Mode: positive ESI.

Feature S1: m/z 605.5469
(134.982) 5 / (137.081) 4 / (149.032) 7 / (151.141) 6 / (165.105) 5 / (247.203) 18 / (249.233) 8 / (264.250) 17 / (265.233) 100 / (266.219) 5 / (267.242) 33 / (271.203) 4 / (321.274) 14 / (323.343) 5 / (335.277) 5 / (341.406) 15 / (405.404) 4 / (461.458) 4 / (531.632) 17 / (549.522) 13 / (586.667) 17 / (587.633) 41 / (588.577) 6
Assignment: Tentative composition C39H73O4+. A better scan would help confirm this. Elutes at 3602 s.

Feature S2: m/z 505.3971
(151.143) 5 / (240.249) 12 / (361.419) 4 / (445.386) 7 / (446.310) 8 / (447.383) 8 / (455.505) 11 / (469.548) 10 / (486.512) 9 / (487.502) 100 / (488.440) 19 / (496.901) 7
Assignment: Tentative composition C30H53N2O4+. A better scan would help confirm this. Elutes at 3604 s.

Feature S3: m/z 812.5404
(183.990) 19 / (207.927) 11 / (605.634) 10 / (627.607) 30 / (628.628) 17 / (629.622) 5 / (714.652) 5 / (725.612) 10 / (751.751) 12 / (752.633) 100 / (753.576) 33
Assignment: Tentative composition C44H79NO10P+. A better scan would help confirm this. Much of the strong signal is not assigned to this ion. Elutes at 3605 s.

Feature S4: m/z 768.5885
(95.085) 7 <C7H11+> / (97.101) 5 <C7H13+> / (109.101) 5 <C8H13+> / (120.966) 8 / (121.101) 4 <C9H13+> / (146.982) 54 / (164.008) 14 / (184.073) 100 <C5H15NO4P+> / (307.299) 8 <C21H39O+> / (337.273) 6 <C21H37O3+> / (341.304) 8 <C21H41O3+> / (363.289) 10 <C23H39O3+> / (379.320) 30 <C24H43O3+> / (390.276) 5 <C20H41NO4P+> / (563.539) 24 <C37H71O3+> / (585.523) 12 <C39H69O3+ (C5H14NO4P lost)> / (605.549) 14 <C39H73O4+ (C5H10NO3P lost)> / (627.530) 18 / (670.473) 7 / (709.513) 41 <C41H74O7P+ (C3H9N lost)> / (768.590) 7 <C44H83NO7P+ precursor>
Assignment: A weak lead: PC 36:2, C44H84NO8P, [M+H-H2O]+. A better scan would help confirm this. Elutes at 3605 s.

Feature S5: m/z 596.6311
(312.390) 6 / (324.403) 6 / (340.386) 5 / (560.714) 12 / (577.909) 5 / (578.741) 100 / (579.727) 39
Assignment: Likely inorganic or metal-containing ion. Elutes at 3607 s.

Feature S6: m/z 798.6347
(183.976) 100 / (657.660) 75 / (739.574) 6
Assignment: Tentative composition C46H89NO7P+. A better scan would help confirm this. Elutes at 3609 s.

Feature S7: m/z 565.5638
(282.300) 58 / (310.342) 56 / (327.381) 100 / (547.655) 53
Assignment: Tentative composition C36H73N2O2+. A better scan would help confirm this. Much of the strong signal is not assigned to this ion. Elutes at 3615 s.

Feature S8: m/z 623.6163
(146.173) 5 / (188.222) 5 / (207.995) 4 / (235.786) 5 / (281.294) 45 <C18H37N2+> / (282.279) 76 <C18H36NO+> / (283.282) 9 / (296.292) 11 / (299.305) 100 <C18H39N2O+> / (300.309) 12 / (309.327) 44 <C20H41N2+> / (310.310) 81 <C20H40NO+> / (311.316) 9 <C18H39N4+> / (327.336) 92 <C20H43N2O+> / (328.342) 14 / (333.019) 4 / (355.153) 4 / (565.564) 42 <C36H73N2O2+ (C2H6N2 lost)> / (566.569) 12 / (605.646) 10
Assignment: Tentative composition C38H79N4O2+. A better scan would help confirm this. Elutes at 3615 s.
Ranked candidates for C38H78N4O2 [M+H]+: CCCCCCCCCCCCCCCC(=O)NCCNCCNCCNC(=O)CCCCCCCCCCCCCCC: 0.27; not listed: 0.73

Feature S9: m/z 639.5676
(91.054) 13 <C7H7+> / (93.070) 25 <C7H9+> / (95.085) 38 <C7H11+> / (97.064) 22 <C6H9O+> / (97.101) 15 <C7H13+> / (105.070) 8 <C8H9+> / (107.085) 22 <C8H11+> / (109.101) 21 <C8H13+> / (111.116) 5 <C8H15+> / (119.085) 12 <C9H11+> / (121.101) 31 <C9H13+> / (123.117) 6 <C9H15+> / (131.085) 9 <C10H11+> / (133.101) 10 <C10H13+> / (135.117) 24 <C10H15+> / (145.101) 6 <C11H13+> / (147.117) 5 <C11H15+> / (149.132) 7 <C11H17+> / (215.178) 5 <C16H23+> / (283.262) 11 <C18H35O2+> / (284.266) 6 / (307.299) 100 <C21H39O+> / (311.294) 11 <C20H39O2+> / (312.298) 7 / (313.252) 11 <C22H33O+> / (621.559) 10 <C43H73O2+ (H2O lost)> / (639.576) 37 <C43H75O3+ precursor>
Assignment: Tentative composition C43H75O3+. Elutes at 3617 s.

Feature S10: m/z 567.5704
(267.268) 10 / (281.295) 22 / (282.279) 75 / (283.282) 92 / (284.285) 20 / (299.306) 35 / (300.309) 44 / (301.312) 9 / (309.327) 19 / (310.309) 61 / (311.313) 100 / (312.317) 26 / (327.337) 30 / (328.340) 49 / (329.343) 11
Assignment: The ion is C36H73N2O2+. The selected precursor is its M+2 isotope peak. Elutes at 3619 s.

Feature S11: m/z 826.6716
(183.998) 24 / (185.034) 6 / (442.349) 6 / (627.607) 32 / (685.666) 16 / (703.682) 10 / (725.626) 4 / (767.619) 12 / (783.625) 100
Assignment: Tentative composition C48H92NO9+. A better scan would help confirm this. Elutes at 3625 s.

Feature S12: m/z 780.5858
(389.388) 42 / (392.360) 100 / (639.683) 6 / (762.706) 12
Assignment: Tentative composition C45H83NO7P+. A better scan would help confirm this. Elutes at 3627 s.

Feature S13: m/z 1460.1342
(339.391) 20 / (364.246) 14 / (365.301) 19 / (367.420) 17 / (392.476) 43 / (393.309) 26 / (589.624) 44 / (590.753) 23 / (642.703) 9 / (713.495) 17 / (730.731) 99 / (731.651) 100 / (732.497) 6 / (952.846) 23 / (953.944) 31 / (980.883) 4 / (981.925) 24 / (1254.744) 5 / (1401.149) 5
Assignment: Tentative composition C82H161N2O14P2+. This ion alone may not settle the call. Much of the strong signal is not assigned to this ion. Elutes at 3628 s.

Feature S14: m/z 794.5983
(93.069) 4 <C7H9+> / (95.085) 8 <C7H11+> / (97.064) 6 <C6H9O+> / (97.101) 5 <C7H13+> / (109.101) 6 <C8H13+> / (121.101) 7 <C9H13+> / (135.117) 6 <C10H15+> / (146.982) 100 <C2H5NaO4P+> / (184.073) 47 / (279.268) 5 <C19H35O+> / (307.299) 29 <C21H39O+> / (589.554) 5 / (611.536) 5 / (735.529) 12 <C41H77NaO7P+ (C3H9N lost)>
Assignment: A weak lead: PC O-36:2, C44H86NO7P, [M+Na]+. Elutes at 3629 s.

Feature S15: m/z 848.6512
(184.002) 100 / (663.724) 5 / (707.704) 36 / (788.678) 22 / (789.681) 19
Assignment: Tentative composition C48H91NNaO9+. A better scan would help confirm this. Elutes at 3635 s.

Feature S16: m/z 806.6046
(91.054) 16 <C7H7+> / (93.070) 20 <C7H9+> / (95.085) 21 <C7H11+> / (105.070) 14 <C8H9+> / (107.085) 15 <C8H11+> / (109.101) 11 <C8H13+> / (117.070) 8 <C9H9+> / (119.085) 17 <C9H11+> / (121.101) 15 <C9H13+> / (125.000) 6 <C2H6O4P+> / (131.085) 12 <C10H11+> / (133.101) 13 <C10H13+> / (135.117) 9 <C10H15+> / (145.101) 9 <C11H13+> / (147.117) 8 <C11H15+> / (159.117) 5 <C12H15+> / (161.132) 6 <C12H17+> / (173.132) 4 <C13H17+> / (184.073) 100 <C5H15NO4P+> / (185.077) 9 / (294.315) 35 <C20H40N+> / (386.277) 5 / (389.305) 9 <C25H41O3+> / (392.292) 20 <C20H43NO4P+> / (415.321) 65 <C27H43O3+>
Assignment: Tentative composition C47H85NO7P+. Elutes at 3645 s.

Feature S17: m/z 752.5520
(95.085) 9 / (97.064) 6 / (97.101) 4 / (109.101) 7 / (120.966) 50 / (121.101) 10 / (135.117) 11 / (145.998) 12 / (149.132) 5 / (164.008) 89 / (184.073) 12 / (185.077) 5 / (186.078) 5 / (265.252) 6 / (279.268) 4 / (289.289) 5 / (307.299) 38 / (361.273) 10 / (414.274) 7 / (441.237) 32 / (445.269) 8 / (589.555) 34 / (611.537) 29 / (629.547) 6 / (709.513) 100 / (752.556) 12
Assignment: Mass differences fit C2H8NO4P to 611.537. Fragments with one fitting formula: 135.117 C10H15+, 121.101 C9H13+, 109.101 C8H13+, 95.085 C7H11+. Elutes at 3648 s.

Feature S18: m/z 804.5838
(184.033) 16 / (385.356) 30 / (420.383) 100 <C27H50NO2+> / (605.659) 38 / (663.711) 5 / (760.682) 9 / (761.662) 16 / (786.739) 13
Assignment: The ion is C47H83NO7P+. A better scan would help confirm this. Elutes at 3651 s.

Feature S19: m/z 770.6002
(146.982) 18 <C2H5NaO4P+> / (184.073) 54 / (565.555) 34 <C37H73O3+> / (587.537) 11 / (711.529) 100 <C39H77NaO7P+ (C3H9N lost)> / (770.602) 30 <C42H86NNaO7P+ precursor>
Assignment: Tentative composition C42H86NNaO7P+. Elutes at 3651 s.

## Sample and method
Organism or sample type: Homo sapiens
MS platform: LTQ Orbitrap Velos
Material: Calu-3 2B4 cells
Time: 12 hours
Treatment: icMERS-CoV infection
Method: lipidomics, positive mode
Study: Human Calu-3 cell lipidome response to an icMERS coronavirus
